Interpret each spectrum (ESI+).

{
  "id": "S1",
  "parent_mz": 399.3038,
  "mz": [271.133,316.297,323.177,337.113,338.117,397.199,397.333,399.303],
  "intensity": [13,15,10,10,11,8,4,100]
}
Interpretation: Ion formula probably C28H40Na+. Another ion of the same compound would help confirm this. Elutes at 544 s.

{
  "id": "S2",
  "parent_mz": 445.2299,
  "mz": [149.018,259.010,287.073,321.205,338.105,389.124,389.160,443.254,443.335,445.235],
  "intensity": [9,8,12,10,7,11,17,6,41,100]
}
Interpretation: Ion formula probably C20H39NaO7P+. This scan alone may not settle the call. Elutes at 545 s.

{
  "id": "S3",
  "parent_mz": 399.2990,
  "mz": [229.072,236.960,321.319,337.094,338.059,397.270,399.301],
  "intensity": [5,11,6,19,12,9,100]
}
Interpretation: Ion formula probably C28H40Na+. Another ion of the same compound would help confirm this. Elutes at 546 s.

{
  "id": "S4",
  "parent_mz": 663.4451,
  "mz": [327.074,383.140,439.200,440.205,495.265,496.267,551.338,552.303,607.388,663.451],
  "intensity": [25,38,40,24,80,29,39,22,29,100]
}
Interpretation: Ion formula probably C42H64O4P+. This scan alone may not settle the call. Elutes at 546 s.

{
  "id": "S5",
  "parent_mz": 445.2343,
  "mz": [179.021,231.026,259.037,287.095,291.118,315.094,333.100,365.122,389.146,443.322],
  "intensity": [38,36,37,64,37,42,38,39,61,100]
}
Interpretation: Ion formula probably C20H39NaO7P+. This scan alone may not settle the call. Much of the strong signal is not assigned to this ion. Elutes at 547 s.

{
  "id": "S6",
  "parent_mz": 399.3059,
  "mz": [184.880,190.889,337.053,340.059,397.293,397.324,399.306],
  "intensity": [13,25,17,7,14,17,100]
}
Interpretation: Ion formula probably C28H40Na+. Another ion of the same compound would help confirm this. Elutes at 549 s.

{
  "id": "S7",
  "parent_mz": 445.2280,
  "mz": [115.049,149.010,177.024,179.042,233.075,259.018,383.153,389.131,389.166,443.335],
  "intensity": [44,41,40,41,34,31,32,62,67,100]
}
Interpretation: Ion formula probably C20H39NaO7P+. This scan alone may not settle the call. Elutes at 554 s.

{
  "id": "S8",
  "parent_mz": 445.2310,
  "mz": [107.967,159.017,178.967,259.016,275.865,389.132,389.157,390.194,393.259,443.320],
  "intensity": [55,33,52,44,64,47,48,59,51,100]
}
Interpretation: Ion formula probably C20H39NaO7P+. This scan alone may not settle the call. Elutes at 555 s.

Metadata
MS platform: maXis
Run type: blank
Method: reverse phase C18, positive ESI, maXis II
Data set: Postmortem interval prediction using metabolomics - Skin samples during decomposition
